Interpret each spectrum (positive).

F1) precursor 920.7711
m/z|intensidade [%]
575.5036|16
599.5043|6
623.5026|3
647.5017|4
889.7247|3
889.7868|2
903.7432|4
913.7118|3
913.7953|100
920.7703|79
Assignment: Composition C57H103NNaO6+; not identified further. Another ion of the same compound would help confirm this. Much of the strong signal is not assigned to this ion. It comes off at 10.1 min.

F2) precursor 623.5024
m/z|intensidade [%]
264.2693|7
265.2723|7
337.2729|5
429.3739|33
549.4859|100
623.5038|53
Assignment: Candidate ion formulas, none certain: C36H67N2O6+ (score 0.13, explains 80%). It comes off at 10.2 min.

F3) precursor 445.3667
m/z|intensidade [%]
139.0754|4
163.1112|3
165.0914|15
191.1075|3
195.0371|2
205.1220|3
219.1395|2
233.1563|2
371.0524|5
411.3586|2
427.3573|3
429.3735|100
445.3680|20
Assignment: Composition C29H49O3+; not identified further. This scan alone may not settle the call. It comes off at 9.8 min.

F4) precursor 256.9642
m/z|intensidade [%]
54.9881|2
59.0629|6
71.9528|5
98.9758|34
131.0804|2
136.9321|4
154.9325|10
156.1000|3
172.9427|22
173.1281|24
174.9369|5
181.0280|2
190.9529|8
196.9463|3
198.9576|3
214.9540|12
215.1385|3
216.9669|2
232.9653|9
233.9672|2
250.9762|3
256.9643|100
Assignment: Likely inorganic or metal-containing ion. It comes off at 13.6 min.

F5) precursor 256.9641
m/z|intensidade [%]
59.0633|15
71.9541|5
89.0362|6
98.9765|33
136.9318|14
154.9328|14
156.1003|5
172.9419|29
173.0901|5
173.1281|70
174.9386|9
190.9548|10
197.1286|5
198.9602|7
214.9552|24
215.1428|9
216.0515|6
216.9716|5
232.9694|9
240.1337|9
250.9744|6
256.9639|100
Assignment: Likely inorganic or metal-containing ion. It comes off at 13.2 min.

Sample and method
Species: Rattus norvegicus
Preparation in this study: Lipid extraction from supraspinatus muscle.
Time: 10 days after surgery
Material: supraspinatus muscle
Setting: right shoulder
Health: rotator cuff tear
Project: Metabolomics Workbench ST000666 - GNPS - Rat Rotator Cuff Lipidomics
